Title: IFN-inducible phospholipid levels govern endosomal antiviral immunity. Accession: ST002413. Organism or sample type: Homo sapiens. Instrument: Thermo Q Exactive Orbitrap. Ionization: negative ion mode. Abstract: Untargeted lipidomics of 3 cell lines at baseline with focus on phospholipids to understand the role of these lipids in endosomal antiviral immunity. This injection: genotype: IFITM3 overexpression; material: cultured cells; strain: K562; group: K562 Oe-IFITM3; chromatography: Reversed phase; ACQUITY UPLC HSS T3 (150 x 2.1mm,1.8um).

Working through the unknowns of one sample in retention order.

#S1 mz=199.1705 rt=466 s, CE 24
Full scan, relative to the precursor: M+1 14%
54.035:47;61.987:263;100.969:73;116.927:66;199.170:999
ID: Tentative composition C12H23O2-.

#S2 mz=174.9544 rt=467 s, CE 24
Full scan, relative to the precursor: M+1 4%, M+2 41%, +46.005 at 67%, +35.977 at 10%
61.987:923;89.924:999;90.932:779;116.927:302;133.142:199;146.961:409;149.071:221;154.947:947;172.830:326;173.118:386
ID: Reads as inorganic or metal-containing ion. (p = 0.80)

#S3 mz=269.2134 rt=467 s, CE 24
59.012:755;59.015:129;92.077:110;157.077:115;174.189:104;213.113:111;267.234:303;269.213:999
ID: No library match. Formula: undetermined. The spectrum may be mixed.

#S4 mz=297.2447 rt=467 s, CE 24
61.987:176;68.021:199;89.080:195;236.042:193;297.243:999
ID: Tentative composition C18H33O3-. A better scan would help confirm this. The spectrum may be mixed.

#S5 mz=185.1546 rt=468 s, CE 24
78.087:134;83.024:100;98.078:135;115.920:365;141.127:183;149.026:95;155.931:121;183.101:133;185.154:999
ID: Ion C11H21O2-, likely [M-H]- of C11H22O2; structure open. The spectrum may be mixed.

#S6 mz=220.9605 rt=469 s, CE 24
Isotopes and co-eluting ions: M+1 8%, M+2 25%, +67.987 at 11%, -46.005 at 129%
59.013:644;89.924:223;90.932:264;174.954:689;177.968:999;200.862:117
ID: Reads as inorganic or metal-containing ion. (p = 0.80)

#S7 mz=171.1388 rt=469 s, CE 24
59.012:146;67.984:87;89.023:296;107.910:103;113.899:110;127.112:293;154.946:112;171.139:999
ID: Tentative composition C10H19O2-. A better scan would help confirm this. The spectrum may be mixed.

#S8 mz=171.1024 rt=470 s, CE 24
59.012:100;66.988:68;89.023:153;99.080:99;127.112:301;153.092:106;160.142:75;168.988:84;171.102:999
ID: Tentative composition C9H15O3-. A better scan would help confirm this. (p = 0.89) The spectrum may be mixed.
Peak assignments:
89.023 = C3H5O3- loss of C6H10
99.080 = C6H11O- loss of C3H4O2
127.112 = C8H15O- loss of CO2
153.092 = C9H13O2- loss of H2O
171.102 = precursor

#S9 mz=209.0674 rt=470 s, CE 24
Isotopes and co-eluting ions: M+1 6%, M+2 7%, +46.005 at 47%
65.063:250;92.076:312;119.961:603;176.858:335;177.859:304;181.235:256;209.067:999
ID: Reads as inorganic or metal-containing ion. (p = 0.80)

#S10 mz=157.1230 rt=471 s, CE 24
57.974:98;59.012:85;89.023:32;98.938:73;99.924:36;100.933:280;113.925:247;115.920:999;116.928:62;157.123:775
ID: Tentative composition C9H17O2-. Some main peaks are unassigned, so the spectrum may be mixed. The spectrum may be mixed.

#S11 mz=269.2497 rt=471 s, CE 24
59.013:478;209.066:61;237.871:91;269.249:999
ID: Tentative composition C17H33O2-. (p = 0.61) The spectrum may be mixed.
Peak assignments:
59.013 = C2H3O2-
269.249 = precursor

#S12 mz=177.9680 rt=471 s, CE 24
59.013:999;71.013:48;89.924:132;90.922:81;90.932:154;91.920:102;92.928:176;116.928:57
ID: Reads as inorganic or metal-containing ion. (p = 0.80)

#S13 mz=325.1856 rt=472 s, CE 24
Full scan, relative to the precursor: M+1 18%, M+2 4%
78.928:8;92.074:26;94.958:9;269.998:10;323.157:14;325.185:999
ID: Tentative composition C18H29O3S-. A better scan would help confirm this.

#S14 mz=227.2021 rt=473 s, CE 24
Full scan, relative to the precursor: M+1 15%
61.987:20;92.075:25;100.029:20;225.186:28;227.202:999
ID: The ion is C14H27O2-.

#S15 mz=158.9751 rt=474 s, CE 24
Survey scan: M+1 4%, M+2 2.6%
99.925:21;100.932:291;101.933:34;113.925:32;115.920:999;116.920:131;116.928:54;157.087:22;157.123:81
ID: Reads as inorganic or metal-containing ion. (p = 0.80)

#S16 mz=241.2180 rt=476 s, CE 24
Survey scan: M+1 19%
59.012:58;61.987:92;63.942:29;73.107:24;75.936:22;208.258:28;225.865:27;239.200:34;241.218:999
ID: The ion is C15H29O2-. A better scan would help confirm this.

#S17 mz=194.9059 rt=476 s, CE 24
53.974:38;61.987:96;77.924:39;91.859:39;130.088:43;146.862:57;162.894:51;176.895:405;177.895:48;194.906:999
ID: Reads as inorganic or metal-containing ion. (p = 0.80)

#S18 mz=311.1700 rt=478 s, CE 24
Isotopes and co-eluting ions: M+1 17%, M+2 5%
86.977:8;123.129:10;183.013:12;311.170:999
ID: Tentative composition C17H27O3S-. A better scan would help confirm this.

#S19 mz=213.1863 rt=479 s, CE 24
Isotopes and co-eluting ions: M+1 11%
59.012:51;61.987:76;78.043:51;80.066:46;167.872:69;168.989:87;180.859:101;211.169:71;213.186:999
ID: Tentative composition C13H25O2-. A better scan would help confirm this.

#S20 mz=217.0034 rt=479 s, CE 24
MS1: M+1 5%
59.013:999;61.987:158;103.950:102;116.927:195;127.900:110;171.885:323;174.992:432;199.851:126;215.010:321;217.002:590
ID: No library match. Formula: undetermined. Neutral losses: C2H2O to 174.992.

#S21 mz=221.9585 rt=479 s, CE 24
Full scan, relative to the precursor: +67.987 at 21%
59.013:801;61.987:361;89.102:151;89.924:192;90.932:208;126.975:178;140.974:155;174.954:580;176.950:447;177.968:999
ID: Reads as inorganic or metal-containing ion. (p = 0.80)

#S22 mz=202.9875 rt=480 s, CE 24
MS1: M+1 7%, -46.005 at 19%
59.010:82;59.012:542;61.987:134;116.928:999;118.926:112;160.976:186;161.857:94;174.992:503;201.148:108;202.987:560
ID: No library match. Formula: undetermined. Neutral losses: CO to 174.992, C2H2O to 160.976.

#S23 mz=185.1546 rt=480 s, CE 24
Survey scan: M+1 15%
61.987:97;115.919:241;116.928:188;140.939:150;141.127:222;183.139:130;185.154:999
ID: Tentative composition C11H21O2-. A better scan would help confirm this.

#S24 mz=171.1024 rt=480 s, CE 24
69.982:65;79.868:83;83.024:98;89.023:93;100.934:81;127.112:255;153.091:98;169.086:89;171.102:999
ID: Tentative composition C9H15O3-. A better scan would help confirm this. The spectrum may be mixed.

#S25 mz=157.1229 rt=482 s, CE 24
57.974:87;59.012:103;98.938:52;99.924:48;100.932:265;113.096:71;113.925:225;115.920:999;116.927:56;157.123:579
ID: Tentative composition C9H17O2-. Some main peaks are unassigned, so the spectrum may be mixed. The spectrum may be mixed.

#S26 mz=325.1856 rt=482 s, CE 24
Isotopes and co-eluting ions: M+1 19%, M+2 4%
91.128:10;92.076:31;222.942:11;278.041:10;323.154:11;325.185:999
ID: Tentative composition C18H29O3S-. A better scan would help confirm this.

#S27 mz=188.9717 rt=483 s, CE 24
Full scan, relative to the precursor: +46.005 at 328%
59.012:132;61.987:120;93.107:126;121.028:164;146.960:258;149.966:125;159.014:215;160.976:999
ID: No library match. Formula: undetermined. Neutral losses: CO to 160.976, C2H2O to 146.960.

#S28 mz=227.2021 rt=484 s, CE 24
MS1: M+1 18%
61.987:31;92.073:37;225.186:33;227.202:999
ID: The ion is C14H27O2-. A better scan would help confirm this.

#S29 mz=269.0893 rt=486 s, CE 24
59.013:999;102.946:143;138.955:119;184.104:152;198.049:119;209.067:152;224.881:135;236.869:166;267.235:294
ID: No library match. Ranked ion formulas (unconfirmed): C10H21O4S2- (42% of fragment height); C10H13N4O5- (33% of fragment height); C9H17O9- (33% of fragment height). The spectrum may be mixed.

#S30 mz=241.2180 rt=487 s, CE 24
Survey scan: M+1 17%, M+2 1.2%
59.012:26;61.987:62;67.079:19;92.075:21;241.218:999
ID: Tentative composition C15H29O2-.

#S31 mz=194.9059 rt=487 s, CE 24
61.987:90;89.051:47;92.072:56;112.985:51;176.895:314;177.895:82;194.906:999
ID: Reads as inorganic or metal-containing ion. (p = 0.80)

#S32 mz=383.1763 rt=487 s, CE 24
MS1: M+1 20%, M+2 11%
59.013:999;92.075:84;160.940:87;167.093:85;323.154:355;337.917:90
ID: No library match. Ranked ion formulas (unconfirmed): C16H33O6P2- (79% of fragment height). If right, neutral C16H34O6P2, [M-H]-. If C16H33O6P2-: fragment formulas: 323.154 C14H29O4P2-, 59.013 C2H3O2-. Neutral losses: C2H4O2 to 323.154.

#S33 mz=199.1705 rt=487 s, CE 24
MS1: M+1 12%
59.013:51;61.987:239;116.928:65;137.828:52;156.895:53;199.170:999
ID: Tentative composition C12H23O2-.

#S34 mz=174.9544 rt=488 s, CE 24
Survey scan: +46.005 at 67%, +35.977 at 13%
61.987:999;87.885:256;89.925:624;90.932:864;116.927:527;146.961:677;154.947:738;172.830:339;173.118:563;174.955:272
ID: Reads as inorganic or metal-containing ion. (p = 0.80)
